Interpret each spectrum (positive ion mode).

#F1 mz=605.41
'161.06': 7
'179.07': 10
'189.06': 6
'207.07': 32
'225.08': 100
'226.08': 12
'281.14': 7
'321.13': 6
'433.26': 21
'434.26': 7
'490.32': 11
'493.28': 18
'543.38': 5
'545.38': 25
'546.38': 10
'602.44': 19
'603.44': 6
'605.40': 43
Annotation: Ion formula probably C33H58NaO8+. (p = 0.58). tR 44.0 min.

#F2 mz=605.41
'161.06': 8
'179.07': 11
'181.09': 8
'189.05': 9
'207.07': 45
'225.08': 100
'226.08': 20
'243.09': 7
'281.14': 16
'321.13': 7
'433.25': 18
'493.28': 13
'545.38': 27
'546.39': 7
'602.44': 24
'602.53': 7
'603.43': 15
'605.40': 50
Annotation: Ion formula probably C33H58NaO8+. (p = 0.63). tR 44.2 min.

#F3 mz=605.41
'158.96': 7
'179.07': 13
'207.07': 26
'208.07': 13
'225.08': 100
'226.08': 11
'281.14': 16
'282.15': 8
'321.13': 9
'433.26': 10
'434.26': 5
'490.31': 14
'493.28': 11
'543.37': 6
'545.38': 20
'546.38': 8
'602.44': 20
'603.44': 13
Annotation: Ion formula probably C33H58NaO8+. (p = 0.63). tR 44.2 min.

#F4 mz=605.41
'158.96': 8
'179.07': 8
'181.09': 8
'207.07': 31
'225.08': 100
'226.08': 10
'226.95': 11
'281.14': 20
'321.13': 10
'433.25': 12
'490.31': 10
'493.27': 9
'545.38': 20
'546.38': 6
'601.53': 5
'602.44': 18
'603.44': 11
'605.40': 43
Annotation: Ion formula probably C33H58NaO8+. (p = 0.63). tR 44.3 min.

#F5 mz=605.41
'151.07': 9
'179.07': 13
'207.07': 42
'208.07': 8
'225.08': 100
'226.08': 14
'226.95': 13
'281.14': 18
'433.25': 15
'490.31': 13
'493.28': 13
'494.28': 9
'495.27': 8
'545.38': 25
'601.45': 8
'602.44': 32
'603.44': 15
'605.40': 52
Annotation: Ion formula probably C33H58NaO8+. tR 44.4 min.

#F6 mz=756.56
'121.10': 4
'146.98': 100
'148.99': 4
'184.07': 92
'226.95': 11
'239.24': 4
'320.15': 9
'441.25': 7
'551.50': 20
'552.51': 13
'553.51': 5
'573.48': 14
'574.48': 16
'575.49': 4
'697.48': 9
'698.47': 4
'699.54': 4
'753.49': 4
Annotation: Ion formula probably C42H79NO8P+. Likely class: Glycerophospholipids. (p = 0.76). tR 45.2 min.

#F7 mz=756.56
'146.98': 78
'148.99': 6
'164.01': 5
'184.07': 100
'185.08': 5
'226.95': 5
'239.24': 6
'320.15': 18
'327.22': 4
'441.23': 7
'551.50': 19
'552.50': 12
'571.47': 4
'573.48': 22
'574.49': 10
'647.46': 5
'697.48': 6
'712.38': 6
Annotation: Likely the lipid PC 34:3 (C42H78NO8P, [M+H]+). (p = 0.76). tR 45.2 min.

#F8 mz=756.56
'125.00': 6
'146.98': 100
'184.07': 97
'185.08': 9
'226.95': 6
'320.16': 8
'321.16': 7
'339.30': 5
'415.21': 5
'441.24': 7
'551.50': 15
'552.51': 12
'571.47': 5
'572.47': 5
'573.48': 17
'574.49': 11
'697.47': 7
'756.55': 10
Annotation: Ion formula probably C42H79NO8P+. Likely class: Glycerophospholipids. (p = 0.87). tR 45.3 min.

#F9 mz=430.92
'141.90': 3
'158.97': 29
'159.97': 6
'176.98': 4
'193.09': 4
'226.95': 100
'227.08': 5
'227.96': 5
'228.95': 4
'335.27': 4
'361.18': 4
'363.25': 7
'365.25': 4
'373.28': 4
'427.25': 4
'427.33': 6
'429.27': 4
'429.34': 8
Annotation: Reads as inorganic or metal-containing ion. This scan alone may not settle the call. (p = 0.75). tR 45.6 min.

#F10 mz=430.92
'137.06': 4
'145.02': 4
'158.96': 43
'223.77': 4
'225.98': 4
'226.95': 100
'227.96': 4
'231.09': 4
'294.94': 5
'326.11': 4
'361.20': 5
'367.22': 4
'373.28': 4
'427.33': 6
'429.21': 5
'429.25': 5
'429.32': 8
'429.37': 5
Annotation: Reads as inorganic or metal-containing ion. (p = 0.80). tR 45.7 min.

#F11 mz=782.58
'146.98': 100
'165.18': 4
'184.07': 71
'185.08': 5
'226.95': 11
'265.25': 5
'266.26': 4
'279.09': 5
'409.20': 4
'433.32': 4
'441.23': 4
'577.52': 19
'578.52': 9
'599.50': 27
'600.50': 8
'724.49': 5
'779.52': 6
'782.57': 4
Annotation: Ion C42H82NNaO8P+, likely [M+Na]+ of C42H82NO8P; structure open. This scan alone may not settle the call. (p = 0.74). tR 45.9 min.

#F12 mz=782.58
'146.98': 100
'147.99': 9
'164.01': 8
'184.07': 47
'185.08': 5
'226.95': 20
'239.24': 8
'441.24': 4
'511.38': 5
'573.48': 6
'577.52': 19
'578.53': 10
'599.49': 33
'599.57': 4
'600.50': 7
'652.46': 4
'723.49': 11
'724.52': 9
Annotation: Ion C42H82NNaO8P+, likely [M+Na]+ of C42H82NO8P; structure open. Likely class: Glycerophospholipids. This scan alone may not settle the call. (p = 0.87). tR 46.1 min.

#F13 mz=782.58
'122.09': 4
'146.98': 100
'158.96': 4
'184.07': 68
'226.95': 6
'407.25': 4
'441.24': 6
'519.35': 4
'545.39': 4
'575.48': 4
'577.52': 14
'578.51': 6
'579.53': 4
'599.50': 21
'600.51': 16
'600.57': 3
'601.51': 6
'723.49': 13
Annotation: Ion C42H82NNaO8P+, likely [M+Na]+ of C42H82NO8P; structure open. Likely class: Glycerophospholipids. This scan alone may not settle the call. (p = 0.87). tR 46.3 min.

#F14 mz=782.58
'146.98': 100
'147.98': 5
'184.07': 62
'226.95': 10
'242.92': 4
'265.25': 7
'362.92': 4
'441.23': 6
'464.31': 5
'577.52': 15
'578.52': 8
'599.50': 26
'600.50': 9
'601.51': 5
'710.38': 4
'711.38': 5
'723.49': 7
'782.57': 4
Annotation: Ion formula probably C44H81NO8P+. tR 46.6 min.

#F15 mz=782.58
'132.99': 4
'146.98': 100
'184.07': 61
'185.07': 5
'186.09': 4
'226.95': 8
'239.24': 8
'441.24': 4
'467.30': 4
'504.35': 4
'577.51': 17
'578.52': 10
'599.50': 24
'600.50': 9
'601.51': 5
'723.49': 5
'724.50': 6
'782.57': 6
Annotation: Ion formula probably C44H81NO8P+. tR 46.6 min.

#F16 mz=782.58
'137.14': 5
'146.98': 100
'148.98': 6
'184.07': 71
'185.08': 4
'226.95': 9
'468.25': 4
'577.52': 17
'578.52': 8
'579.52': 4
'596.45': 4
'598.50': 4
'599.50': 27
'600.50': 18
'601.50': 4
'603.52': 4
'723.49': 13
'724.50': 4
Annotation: Ion formula probably C42H82NNaO8P+. This spectrum alone may not be enough to confirm it. (p = 0.54). tR 46.7 min.

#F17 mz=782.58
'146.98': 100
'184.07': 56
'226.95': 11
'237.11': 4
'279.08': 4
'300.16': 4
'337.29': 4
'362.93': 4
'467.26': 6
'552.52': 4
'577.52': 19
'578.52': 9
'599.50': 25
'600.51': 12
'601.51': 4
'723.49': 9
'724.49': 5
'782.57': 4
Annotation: Ion C42H82NNaO8P+, likely [M+Na]+ of C42H82NO8P; structure open. Likely class: Glycerophospholipids. This scan alone may not settle the call. (p = 0.79). tR 46.8 min.

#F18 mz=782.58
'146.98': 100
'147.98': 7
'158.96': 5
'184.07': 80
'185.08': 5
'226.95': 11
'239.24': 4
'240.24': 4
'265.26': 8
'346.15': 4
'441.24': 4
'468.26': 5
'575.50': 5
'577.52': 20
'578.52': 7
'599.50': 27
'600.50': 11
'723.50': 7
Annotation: Ion C42H82NNaO8P+, likely [M+Na]+ of C42H82NO8P; structure open. Likely class: Glycerophospholipids. This scan alone may not settle the call. (p = 0.87). tR 47.0 min.

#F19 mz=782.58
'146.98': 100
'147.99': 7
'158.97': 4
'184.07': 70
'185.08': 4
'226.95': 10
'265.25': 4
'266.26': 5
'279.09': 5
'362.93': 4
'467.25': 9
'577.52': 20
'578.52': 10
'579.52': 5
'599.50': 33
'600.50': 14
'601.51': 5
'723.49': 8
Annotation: Ion formula probably C44H81NO8P+. tR 47.1 min.

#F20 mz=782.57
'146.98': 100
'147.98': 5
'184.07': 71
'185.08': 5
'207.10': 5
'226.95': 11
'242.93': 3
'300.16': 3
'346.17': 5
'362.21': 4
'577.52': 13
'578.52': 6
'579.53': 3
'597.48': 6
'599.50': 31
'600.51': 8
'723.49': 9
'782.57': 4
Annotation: Ion C42H82NNaO8P+, likely [M+Na]+ of C42H82NO8P; structure open. This scan alone may not settle the call. (p = 0.75). tR 47.2 min.

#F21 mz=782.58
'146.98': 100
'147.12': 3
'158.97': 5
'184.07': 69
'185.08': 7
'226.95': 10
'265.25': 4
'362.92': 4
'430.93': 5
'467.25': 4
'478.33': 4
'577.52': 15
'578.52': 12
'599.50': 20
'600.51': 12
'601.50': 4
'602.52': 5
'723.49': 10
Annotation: Ion formula probably C44H81NO8P+. Likely class: Glycerophospholipids. (p = 0.77). tR 47.3 min.

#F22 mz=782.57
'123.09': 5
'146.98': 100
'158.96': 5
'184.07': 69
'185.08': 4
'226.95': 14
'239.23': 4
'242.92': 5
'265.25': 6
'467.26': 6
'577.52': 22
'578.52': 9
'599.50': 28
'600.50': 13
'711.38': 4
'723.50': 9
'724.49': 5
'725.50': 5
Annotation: Ion formula probably C44H81NO8P+. tR 47.6 min.

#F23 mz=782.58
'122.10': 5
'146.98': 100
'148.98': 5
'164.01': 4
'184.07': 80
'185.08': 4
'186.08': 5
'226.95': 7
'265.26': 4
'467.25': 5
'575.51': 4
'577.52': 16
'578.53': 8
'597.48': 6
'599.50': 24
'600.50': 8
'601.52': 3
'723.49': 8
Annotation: Ion formula probably C44H81NO8P+. (p = 0.62). tR 48.4 min.

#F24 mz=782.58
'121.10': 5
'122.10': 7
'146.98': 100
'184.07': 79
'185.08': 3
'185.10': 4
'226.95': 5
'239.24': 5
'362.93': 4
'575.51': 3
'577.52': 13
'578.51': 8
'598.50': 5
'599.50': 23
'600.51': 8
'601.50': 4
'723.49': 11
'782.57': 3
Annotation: Ion formula probably C44H81NO8P+. Likely class: Glycerophospholipids. (p = 0.77). tR 48.4 min.

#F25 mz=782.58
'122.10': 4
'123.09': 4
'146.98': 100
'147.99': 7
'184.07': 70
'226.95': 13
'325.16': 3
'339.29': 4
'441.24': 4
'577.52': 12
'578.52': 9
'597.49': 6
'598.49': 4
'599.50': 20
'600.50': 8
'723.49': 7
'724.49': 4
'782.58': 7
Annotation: Ion formula probably C44H81NO8P+. This scan alone may not settle the call. tR 48.5 min.

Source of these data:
Organism: Homo sapiens
Mass spectrometer: maXis
Preparation in this study: Sputum collected in liquid nitrogen dewar; extracted with ethyl acetate and methanol; 1 hour HPLC run on maXis QTOF.
Clinical group: cystic fibrosis
Method: maXis, HPLC 1 hour
Material: sputum
Dataset: HPLC CF Sputa Ex v St May 2014 maxis
